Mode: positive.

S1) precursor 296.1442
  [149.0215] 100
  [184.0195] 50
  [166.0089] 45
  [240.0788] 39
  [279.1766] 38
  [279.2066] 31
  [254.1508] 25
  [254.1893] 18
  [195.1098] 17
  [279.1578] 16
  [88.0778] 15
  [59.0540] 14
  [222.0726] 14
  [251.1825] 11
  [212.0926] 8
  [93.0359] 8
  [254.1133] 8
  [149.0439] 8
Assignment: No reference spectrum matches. No formula scored well. RT = 7 s

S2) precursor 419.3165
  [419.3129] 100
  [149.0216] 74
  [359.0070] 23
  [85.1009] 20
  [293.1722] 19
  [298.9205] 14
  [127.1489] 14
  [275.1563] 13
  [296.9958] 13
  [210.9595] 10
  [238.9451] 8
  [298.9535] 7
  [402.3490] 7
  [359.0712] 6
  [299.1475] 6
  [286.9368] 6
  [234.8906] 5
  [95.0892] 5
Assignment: Best ion formula, uncertain: C26H43O4+. RT = 9 s

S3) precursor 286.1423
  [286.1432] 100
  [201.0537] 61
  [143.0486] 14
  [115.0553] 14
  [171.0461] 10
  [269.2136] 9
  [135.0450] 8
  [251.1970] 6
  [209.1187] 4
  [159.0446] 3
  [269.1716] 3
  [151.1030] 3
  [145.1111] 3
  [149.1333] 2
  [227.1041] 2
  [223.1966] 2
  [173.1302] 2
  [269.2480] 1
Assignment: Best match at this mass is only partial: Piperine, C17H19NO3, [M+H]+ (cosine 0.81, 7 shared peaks). Candidate ion formulas, none certain: C17H20NO3+ (score 0.80, explains 43%). The first would be C17H19NO3 as [M+H]+. If C17H20NO3+: fragments: 201.0537 C12H9O3+, 159.0446 C10H7O2+, 143.0486 C10H7O+, 135.0450 C8H7O2+. RT = 39 s

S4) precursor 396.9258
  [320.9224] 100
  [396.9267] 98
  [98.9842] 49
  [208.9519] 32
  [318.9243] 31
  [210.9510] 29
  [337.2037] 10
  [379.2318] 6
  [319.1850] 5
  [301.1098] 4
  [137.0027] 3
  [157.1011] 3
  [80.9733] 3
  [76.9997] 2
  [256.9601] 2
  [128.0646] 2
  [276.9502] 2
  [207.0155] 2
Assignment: Likely inorganic or metal-containing ion. Confidence 0.80. RT = 44 s

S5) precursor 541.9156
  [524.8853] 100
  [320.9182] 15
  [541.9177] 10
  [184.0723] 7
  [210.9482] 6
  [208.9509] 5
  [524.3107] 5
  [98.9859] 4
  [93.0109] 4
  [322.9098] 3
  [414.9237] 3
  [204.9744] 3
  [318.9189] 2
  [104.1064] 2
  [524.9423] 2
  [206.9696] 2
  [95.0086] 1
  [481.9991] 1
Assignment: Likely inorganic or metal-containing ion. Confidence 0.80. RT = 58 s

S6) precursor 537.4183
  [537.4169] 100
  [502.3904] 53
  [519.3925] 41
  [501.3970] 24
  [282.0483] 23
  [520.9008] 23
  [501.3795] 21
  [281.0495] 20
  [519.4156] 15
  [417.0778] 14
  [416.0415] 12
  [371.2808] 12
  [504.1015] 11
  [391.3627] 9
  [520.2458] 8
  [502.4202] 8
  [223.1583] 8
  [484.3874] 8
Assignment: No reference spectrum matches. No formula scored well. Mass differences fit 2 H2O to 501.3970, C6H10O4 to 391.3627. RT = 61 s

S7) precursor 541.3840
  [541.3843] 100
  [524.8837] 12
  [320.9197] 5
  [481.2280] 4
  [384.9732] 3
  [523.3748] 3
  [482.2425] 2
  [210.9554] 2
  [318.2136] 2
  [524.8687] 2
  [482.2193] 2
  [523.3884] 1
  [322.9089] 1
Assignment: Best ion formula, uncertain: C32H54NaO5+. This ion alone may not settle the call. RT = 64 s

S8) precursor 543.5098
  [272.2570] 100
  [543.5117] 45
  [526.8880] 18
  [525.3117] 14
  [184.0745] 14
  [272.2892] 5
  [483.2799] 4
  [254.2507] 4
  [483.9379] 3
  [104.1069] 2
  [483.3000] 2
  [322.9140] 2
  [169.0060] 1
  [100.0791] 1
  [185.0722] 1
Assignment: Best ion formula, uncertain: C32H67N2O4+. This scan alone may not settle the call. Confidence 0.79. RT = 64 s.
Peak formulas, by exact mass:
272.2570 C16H34NO2+
543.5117 C32H67N2O4+ (precursor)

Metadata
Organism: Homo sapiens
Sample: material: plasma
Data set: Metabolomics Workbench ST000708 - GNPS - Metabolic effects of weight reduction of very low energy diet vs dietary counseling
Keywords: Metabolomics Workbench, ST000708, MS analysis
